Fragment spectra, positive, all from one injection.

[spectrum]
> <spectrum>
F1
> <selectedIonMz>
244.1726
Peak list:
244.1701 (100) "C16H22NO+ precursor"
242.1546 (4)
187.0594 (2)
186.0617 (4)
185.0809 (2)
184.0768 (8)
182.1041 (2)
173.0786 (5)
172.0742 (26) "C11H10NO+ (C5H12 lost)"
160.0716 (9)
159.0688 (69)
146.0625 (3)
145.0475 (2)
130.0634 (3) "C9H8N+"
Tentatively HHQ, CCCCCCCc1cc(=O)c2ccccc2[nH]1 (C16H21NO, [M+H]+). A better scan would help confirm this. Confidence 0.63. Eluted at 240 s.
Chance of each structure for C16H21NO [M+H]+: HHQ, CCCCCCCc1cc(=O)c2ccccc2[nH]1 63%; other 37%

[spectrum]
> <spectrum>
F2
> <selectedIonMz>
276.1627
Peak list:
276.1617 (33) "C16H22NO3+ precursor"
274.1819 (22)
202.0853 (20) "C12H12NO2+ (C4H10O lost)"
201.1061 (5)
189.0779 (8)
188.0734 (21)
178.0531 (7)
176.0676 (10)
175.0633 (100)
174.0585 (4)
162.0524 (5)
159.0636 (5)
147.0703 (16)
146.0602 (13) "C9H8NO+"
Likely formula C16H21NO3 ([M+H]+, ion C16H22NO3+). A better scan would help confirm this. Confidence 0.71. Eluted at 240 s.
Chance of each structure: 2-heptyl-1,3-dihydroxyquinolin-4-one, CCCCCCCc1c(O)c(=O)c2ccccc2n1O as [M+H]+ 10%; 1-hydroxy-2-(7-hydroxyheptyl)quinolin-1-ium-4-ol, OCCCCCCCc1cc(O)c2ccccc2[n+]1O as [M+H]+ 8%; 3-hydroxy-2-(7-hydroxyheptyl)-1H-quinolin-4-one, OCCCCCCCc1nc2ccccc2c(O)c1O as [M+H]+ (in silico) 8%; other 74%

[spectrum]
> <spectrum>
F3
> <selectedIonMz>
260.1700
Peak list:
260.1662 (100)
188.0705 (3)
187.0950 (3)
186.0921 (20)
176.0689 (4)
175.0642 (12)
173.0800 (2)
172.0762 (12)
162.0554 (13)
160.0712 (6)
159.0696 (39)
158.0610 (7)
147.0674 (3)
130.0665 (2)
Likely calcium adduct ion: CaC15H26N+. Confidence 0.70. Eluted at 242 s.

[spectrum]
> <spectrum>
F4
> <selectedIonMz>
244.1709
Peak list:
244.1703 (100) "C16H22NO+ precursor"
242.1595 (6)
201.0849 (5)
186.0556 (23)
185.0810 (10)
184.0749 (6)
176.0653 (5)
175.0603 (6)
172.0747 (11) "C11H10NO+ from *CCc1cc(=O)c2ccccc2[nH]1"
169.0906 (5)
160.0767 (14) "C10H10NO+ from *Cc1cc(=O)c2ccccc2[nH]1"
159.0692 (72)
154.0731 (5)
145.0476 (10)
Likely HHQ, CCCCCCCc1cc(=O)c2ccccc2[nH]1 (C16H21NO, [M+H]+). Class: Quinolines and derivatives. A better scan would help confirm this. Confidence 0.79. Eluted at 242 s.
Chance of each structure for C16H21NO [M+H]+: HHQ, CCCCCCCc1cc(=O)c2ccccc2[nH]1 79%; other 21%

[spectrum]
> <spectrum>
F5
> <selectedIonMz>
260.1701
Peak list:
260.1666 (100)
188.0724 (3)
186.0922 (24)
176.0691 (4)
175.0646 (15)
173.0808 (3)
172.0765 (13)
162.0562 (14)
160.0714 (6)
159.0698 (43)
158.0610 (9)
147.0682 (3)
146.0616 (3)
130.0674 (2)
Likely calcium adduct ion: CaC15H26N+. Confidence 0.70. Eluted at 244 s.

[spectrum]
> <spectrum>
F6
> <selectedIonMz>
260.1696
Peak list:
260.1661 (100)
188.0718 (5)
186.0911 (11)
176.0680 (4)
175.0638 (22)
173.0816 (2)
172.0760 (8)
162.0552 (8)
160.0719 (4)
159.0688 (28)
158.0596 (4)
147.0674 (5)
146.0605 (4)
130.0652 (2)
Likely calcium adduct ion: CaC15H26N+. Confidence 0.70. Eluted at 246 s.

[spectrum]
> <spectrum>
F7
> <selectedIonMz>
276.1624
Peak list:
276.1596 (27) "C16H22NO3+ precursor"
274.1814 (28)
230.1123 (6)
202.0857 (17) "C12H12NO2+ (C4H10O lost)"
191.0626 (5)
189.0744 (9)
188.0713 (36) "C11H10NO2+ (C5H12O lost)"
178.0513 (9) "C9H8NO3+ (C7H14 lost)"
176.0682 (9)
175.0643 (100)
160.0446 (5)
159.0696 (9)
147.0669 (19)
146.0595 (8) "C9H8NO+"
Likely formula C16H21NO3 ([M+H]+, ion C16H22NO3+). A better scan would help confirm this. Confidence 0.73. Eluted at 246 s.
Chance of each structure: 2-heptyl-1,3-dihydroxyquinolin-4-one, CCCCCCCc1c(O)c(=O)c2ccccc2n1O as [M+H]+ 10%; 1-hydroxy-2-(7-hydroxyheptyl)quinolin-1-ium-4-ol, OCCCCCCCc1cc(O)c2ccccc2[n+]1O as [M+H]+ 8%; 3-hydroxy-2-(7-hydroxyheptyl)-1H-quinolin-4-one, OCCCCCCCc1nc2ccccc2c(O)c1O as [M+H]+ (in silico) 8%; other 74%

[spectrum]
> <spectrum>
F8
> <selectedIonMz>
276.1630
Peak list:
276.1595 (27) "C16H22NO3+ precursor"
274.1797 (24)
273.2023 (3)
202.0879 (15) "C12H12NO2+ (C4H10O lost)"
189.0739 (5)
188.0713 (19) "C11H10NO2+ (C5H12O lost)"
178.0484 (5) "C9H8NO3+ (C7H14 lost)"
176.0655 (7)
175.0628 (100)
174.0521 (4)
162.0560 (5) "C9H8NO2+"
159.0685 (6)
147.0683 (10)
146.0609 (19) "C9H8NO+"
Best ion formula, uncertain: C16H22NO3+. A better scan would help confirm this. Confidence 0.61. Eluted at 248 s.
Chance of each structure: 2-heptyl-1,3-dihydroxyquinolin-4-one, CCCCCCCc1c(O)c(=O)c2ccccc2n1O as [M+H]+ 8%; 1-hydroxy-2-(7-hydroxyheptyl)quinolin-1-ium-4-ol, OCCCCCCCc1cc(O)c2ccccc2[n+]1O as [M+H]+ 6%; 3-hydroxy-2-(7-hydroxyheptyl)-1H-quinolin-4-one, OCCCCCCCc1nc2ccccc2c(O)c1O as [M+H]+ (in silico) 6%; other 80%

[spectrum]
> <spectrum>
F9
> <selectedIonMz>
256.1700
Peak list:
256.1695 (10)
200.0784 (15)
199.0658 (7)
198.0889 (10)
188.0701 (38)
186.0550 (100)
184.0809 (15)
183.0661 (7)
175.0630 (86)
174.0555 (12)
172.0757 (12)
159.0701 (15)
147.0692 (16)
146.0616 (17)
Ion formula C17H22NO+; adduct and structure open. May be an in-source fragment. Much of the strong signal is not assigned to this ion. Eluted at 251 s.

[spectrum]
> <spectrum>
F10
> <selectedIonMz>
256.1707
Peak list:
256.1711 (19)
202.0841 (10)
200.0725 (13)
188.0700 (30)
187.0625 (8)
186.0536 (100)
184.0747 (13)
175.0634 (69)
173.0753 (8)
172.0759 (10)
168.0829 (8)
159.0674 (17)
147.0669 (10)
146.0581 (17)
Best ion formula, uncertain: C17H22NO+. May be an in-source fragment. Much of the strong signal is not assigned to this ion. Eluted at 253 s.

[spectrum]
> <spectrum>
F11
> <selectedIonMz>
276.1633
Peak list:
276.1601 (37) "C16H22NO3+ precursor"
274.1800 (16)
230.1185 (3)
202.0855 (17) "C12H12NO2+ (C4H10O lost)"
189.0764 (7)
188.0708 (16) "C11H10NO2+ (C5H12O lost)"
178.0524 (3)
176.0665 (11)
175.0627 (100)
174.0546 (3)
162.0556 (3)
159.0692 (5)
147.0688 (11)
146.0606 (8) "C9H8NO+"
Best ion formula, uncertain: C16H22NO3+. A better scan would help confirm this. Confidence 0.64. Eluted at 254 s.
Chance of each structure: 2-heptyl-1,3-dihydroxyquinolin-4-one, CCCCCCCc1c(O)c(=O)c2ccccc2n1O as [M+H]+ 8%; 1-hydroxy-2-(7-hydroxyheptyl)quinolin-1-ium-4-ol, OCCCCCCCc1cc(O)c2ccccc2[n+]1O as [M+H]+ 6%; 3-hydroxy-2-(7-hydroxyheptyl)-1H-quinolin-4-one, OCCCCCCCc1nc2ccccc2c(O)c1O as [M+H]+ (in silico) 6%; other 80%

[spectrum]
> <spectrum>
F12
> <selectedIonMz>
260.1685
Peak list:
260.1657 (100) "C16H22NO2+ precursor"
258.1526 (10)
202.0863 (2) "C12H12NO2+ (C4H10 lost)"
189.0770 (3)
188.0712 (11) "C11H10NO2+ (C5H12 lost)"
187.0595 (4)
186.0565 (19)
176.0679 (7)
175.0633 (47)
172.0726 (2)
159.0696 (5)
147.0677 (7)
146.0601 (9) "C9H8NO+"
130.0651 (3) "C9H8N+"
Likely formula C16H21NO2 ([M+H]+, ion C16H22NO2+). Confidence 0.75. Eluted at 256 s.
Chance of each structure for C16H21NO2 [M+H]+: 2-heptyl-3-hydroxy-4(1H)-Quinolone, CCCCCCCc1nc2ccccc2c(O)c1O 24%; other 76%

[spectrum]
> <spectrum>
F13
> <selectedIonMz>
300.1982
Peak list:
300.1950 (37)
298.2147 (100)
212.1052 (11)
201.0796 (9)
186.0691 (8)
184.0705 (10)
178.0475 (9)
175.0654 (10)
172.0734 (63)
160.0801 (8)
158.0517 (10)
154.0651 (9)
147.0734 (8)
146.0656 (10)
Best ion formula, uncertain: C19H26NO2+. A better scan would help confirm this. Much of the strong signal is not assigned to this ion. Eluted at 257 s.

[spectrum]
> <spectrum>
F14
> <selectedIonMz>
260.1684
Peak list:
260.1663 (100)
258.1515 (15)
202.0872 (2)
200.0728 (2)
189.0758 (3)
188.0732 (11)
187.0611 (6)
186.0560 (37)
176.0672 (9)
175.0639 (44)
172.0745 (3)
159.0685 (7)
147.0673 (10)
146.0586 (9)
Likely formula C16H21NO2 ([M+H]+, ion C16H22NO2+). Eluted at 258 s.

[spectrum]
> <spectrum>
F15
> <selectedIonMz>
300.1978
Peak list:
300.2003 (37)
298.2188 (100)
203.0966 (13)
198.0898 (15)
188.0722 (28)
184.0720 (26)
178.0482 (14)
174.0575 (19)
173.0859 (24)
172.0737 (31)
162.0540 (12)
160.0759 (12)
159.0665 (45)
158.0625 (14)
Likely calcium adduct ion: CaC18H30N+. Confidence 0.54. Eluted at 259 s.

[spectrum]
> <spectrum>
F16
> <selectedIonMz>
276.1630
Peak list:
276.1603 (25) "C16H22NO3+ precursor"
274.1806 (79)
273.2000 (4)
203.0872 (4)
202.0860 (18) "C12H12NO2+ (C4H10O lost)"
188.0695 (13) "C11H10NO2+ (C5H12O lost)"
186.0892 (7) "C12H12NO+ (C4H10O2 lost)"
176.0679 (13)
175.0622 (100)
172.0760 (5) "C11H10NO+"
160.0713 (6)
159.0674 (22)
147.0642 (12)
146.0616 (8) "C9H8NO+"
Best ion formula, uncertain: C16H22NO3+. A better scan would help confirm this. Confidence 0.65. Eluted at 263 s.
Chance of each structure: 2-heptyl-1,3-dihydroxyquinolin-4-one, CCCCCCCc1c(O)c(=O)c2ccccc2n1O as [M+H]+ 8%; 1-hydroxy-2-(7-hydroxyheptyl)quinolin-1-ium-4-ol, OCCCCCCCc1cc(O)c2ccccc2[n+]1O as [M+H]+ 6%; 3-hydroxy-2-(7-hydroxyheptyl)-1H-quinolin-4-one, OCCCCCCCc1nc2ccccc2c(O)c1O as [M+H]+ (in silico) 6%; other 80%

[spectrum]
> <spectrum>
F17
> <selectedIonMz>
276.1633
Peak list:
276.1615 (27) "C16H22NO3+ precursor"
274.1827 (100)
273.2035 (6)
202.0882 (9) "C12H12NO2+ (C4H10O lost)"
189.0774 (7)
188.0722 (25) "C11H10NO2+ (C5H12O lost)"
186.0948 (5)
176.0677 (20)
175.0630 (90)
172.0747 (6) "C11H10NO+"
162.0504 (5)
159.0690 (13)
147.0677 (16)
146.0595 (12) "C9H8NO+"
Best ion formula, uncertain: C16H22NO3+. A better scan would help confirm this. Confidence 0.68. Eluted at 265 s.
Chance of each structure: 2-heptyl-1,3-dihydroxyquinolin-4-one, CCCCCCCc1c(O)c(=O)c2ccccc2n1O as [M+H]+ 9%; 1-hydroxy-2-(7-hydroxyheptyl)quinolin-1-ium-4-ol, OCCCCCCCc1cc(O)c2ccccc2[n+]1O as [M+H]+ 7%; 3-hydroxy-2-(7-hydroxyheptyl)-1H-quinolin-4-one, OCCCCCCCc1nc2ccccc2c(O)c1O as [M+H]+ (in silico) 7%; other 77%

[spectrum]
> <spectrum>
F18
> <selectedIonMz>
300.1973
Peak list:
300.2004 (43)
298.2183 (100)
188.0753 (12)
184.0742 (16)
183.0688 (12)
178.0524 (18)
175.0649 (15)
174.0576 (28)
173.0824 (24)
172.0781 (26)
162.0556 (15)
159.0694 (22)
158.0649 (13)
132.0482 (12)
Likely calcium adduct ion: CaC18H30N+. Confidence 0.54. Eluted at 265 s.

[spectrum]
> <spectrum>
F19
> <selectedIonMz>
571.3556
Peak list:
484.6927 (2)
289.2049 (3)
288.1944 (19) "C18H26NO2+"
287.1852 (20)
286.1813 (100) "C18H24NO2+"
284.1766 (3)
199.0923 (3)
198.0925 (2)
185.0838 (2)
184.0820 (4)
174.0497 (2)
162.0579 (4)
160.0640 (2)
Likely formula C18H23NO2 ([2M+H]+, ion C36H47N2O4+). Class: Quinolines and derivatives. Another ion of the same compound would help confirm this. Confidence 0.80. Eluted at 265 s.

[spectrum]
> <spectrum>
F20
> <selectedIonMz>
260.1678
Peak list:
260.1644 (100) "C16H22NO2+ precursor"
258.1524 (7)
189.0750 (4)
188.0714 (10) "C11H10NO2+ (C5H12 lost)"
187.0602 (3)
186.0587 (28)
176.0672 (7)
175.0635 (64)
162.0539 (4) "C9H8NO2+ (C7H14 lost)"
160.0870 (2)
159.0695 (8)
147.0679 (18)
146.0597 (12) "C9H8NO+"
104.0541 (2)
Tentatively 2-heptyl-3-hydroxy-4(1H)-Quinolone, CCCCCCCc1nc2ccccc2c(O)c1O (C16H21NO2, [M+H]+). Confidence 0.52. Eluted at 267 s.
Chance of each structure for C16H21NO2 [M+H]+: 2-heptyl-3-hydroxy-4(1H)-Quinolone, CCCCCCCc1nc2ccccc2c(O)c1O 52%; other 48%

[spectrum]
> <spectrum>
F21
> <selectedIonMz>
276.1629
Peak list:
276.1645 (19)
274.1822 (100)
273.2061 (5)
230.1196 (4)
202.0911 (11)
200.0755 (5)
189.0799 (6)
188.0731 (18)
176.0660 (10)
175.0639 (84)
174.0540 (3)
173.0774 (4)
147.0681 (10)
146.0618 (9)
Best ion formula, uncertain: C16H22NO3+. A better scan would help confirm this. Eluted at 267 s.

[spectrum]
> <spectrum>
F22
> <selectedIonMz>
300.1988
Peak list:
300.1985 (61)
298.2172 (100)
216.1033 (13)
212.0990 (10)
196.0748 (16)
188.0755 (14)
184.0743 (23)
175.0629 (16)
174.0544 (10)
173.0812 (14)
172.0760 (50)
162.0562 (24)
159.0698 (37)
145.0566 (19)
Best ion formula, uncertain: C19H26NO2+. Eluted at 267 s.

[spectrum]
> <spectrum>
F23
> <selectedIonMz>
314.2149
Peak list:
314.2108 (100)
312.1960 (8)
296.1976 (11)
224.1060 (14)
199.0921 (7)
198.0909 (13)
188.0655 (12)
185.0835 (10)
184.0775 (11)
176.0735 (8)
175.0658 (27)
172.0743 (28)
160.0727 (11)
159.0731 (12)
Best ion formula, uncertain: C20H28NO2+. A better scan would help confirm this. Eluted at 269 s.

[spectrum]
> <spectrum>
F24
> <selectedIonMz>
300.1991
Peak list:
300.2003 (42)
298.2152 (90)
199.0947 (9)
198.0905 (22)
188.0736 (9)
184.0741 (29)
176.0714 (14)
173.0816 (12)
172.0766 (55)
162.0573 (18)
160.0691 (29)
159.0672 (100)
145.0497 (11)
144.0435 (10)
Likely calcium adduct ion: CaC18H30N+. Confidence 0.54. Eluted at 269 s.

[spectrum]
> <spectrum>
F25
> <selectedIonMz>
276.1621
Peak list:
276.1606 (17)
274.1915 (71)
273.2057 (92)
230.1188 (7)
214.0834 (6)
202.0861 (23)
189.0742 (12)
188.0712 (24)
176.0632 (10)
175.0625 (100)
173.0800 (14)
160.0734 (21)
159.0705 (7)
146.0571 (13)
Best ion formula, uncertain: C16H22NO3+. A better scan would help confirm this. Much of the strong signal is not assigned to this ion. Eluted at 273 s.

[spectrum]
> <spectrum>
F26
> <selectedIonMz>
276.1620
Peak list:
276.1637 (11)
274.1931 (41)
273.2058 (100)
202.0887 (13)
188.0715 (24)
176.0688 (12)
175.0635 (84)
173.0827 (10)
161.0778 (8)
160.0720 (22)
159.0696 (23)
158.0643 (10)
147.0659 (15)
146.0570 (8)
Ion formula C16H22NO3+; adduct and structure open. A better scan would help confirm this. Much of the strong signal is not assigned to this ion. Eluted at 275 s.

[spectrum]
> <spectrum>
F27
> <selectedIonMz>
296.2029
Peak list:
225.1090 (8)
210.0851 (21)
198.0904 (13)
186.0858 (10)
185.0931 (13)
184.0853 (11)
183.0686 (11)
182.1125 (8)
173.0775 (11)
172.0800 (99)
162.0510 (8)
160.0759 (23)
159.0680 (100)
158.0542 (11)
Best ion formula, uncertain: C20H26NO+. A better scan would help confirm this. Eluted at 276 s.

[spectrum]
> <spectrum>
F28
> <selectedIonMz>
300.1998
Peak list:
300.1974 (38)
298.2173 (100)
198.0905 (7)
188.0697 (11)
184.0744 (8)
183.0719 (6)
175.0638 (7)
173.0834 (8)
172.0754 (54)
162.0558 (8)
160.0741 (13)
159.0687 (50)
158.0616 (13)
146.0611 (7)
Likely calcium adduct ion: CaC18H30N+. Confidence 0.54. Eluted at 277 s.

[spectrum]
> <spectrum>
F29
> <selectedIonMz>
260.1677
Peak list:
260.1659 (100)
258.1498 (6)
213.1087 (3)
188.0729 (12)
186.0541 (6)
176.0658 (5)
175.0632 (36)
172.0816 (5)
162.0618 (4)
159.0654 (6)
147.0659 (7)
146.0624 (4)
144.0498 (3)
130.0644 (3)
Best ion formula, uncertain: C16H22NO2+. A better scan would help confirm this. Eluted at 277 s.

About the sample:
Sample origin: Pseudomonas aeruginosa
Mass spectrometer: microTOF LC
Preparation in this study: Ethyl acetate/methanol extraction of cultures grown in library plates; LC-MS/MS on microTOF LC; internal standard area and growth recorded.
Extract: ethyl acetate/methanol
Genotype: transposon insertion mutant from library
Strain: PA14
Data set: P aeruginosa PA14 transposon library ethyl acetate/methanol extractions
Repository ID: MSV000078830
